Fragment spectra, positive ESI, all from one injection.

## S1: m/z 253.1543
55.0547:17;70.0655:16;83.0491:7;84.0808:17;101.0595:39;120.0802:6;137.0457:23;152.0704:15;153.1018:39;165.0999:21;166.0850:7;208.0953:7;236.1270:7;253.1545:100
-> Tentative composition C13H21N2O3+. Eluted at 0.5 min.
Fragment ions: 55.0547: C4H7+ | 70.0655: C4H8N+ | 83.0491: C5H7O+ | 84.0808: C5H10N+ | 101.0595: C5H9O2+ | 120.0802: C8H10N+ | 152.0704: C8H10NO2+ | 153.1018: C8H13N2O+ | 236.1270: C13H18NO3+ (NH3 lost) | 253.1545: C13H21N2O3+ precursor
Structure candidates for C13H20N2O3 [M+H]+, most likely first: NCCCCNC(Cc1ccc(O)cc1)C(=O)O 0.19 | something else 0.81

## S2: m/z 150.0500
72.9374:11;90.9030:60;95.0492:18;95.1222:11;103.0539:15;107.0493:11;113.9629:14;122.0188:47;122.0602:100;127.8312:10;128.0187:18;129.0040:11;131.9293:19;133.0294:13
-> Mass differences fit C2H4 to 122.0188. Low-mass fragments fit 103.0539 C8H7+. No confident formula. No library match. Eluted at 0.7 min.

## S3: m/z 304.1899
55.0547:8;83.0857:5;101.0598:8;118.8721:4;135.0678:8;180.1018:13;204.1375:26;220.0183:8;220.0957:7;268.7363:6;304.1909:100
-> Tentative composition C18H26NO3+. Eluted at 3.1 min.
Fragment ions: 55.0547: C4H7+ | 83.0857: C6H11+ | 101.0598: C5H9O2+ | 135.0678: C8H9NO+• | 180.1018: C10H14NO2+ | 204.1375: C13H18NO+ | 220.0957: C12H14NO3+ (C6H12 lost) | 304.1909: C18H26NO3+ precursor

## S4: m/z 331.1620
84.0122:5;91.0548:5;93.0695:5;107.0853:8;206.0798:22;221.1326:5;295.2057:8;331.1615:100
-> Tentative composition C16H24N2NaO4+. A better scan would help confirm this. Eluted at 3.3 min.

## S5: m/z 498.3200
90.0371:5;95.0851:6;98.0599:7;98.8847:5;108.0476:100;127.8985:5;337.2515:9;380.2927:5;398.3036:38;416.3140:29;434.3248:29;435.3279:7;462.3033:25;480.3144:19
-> Low-mass fragments fit 98.0599 C5H8NO+, 95.0851 C7H11+. No confident formula. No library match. Eluted at 4.0 min.

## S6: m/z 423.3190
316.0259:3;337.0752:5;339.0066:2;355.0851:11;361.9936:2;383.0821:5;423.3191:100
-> Composition C22H44N2NaO4+; not identified further. Another ion of the same compound would help confirm this. Eluted at 4.2 min.

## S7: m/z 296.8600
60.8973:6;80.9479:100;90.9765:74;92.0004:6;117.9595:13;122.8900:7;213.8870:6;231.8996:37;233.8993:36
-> Likely inorganic or metal-containing ion. Eluted at 11.9 min.

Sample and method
Sample origin: Rattus
Instrument: Q Exactive
Preparation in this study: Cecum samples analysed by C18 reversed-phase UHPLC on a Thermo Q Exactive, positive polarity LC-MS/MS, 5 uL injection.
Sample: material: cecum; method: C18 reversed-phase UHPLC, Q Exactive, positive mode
Data set: SEED - Rat Cecum
Repository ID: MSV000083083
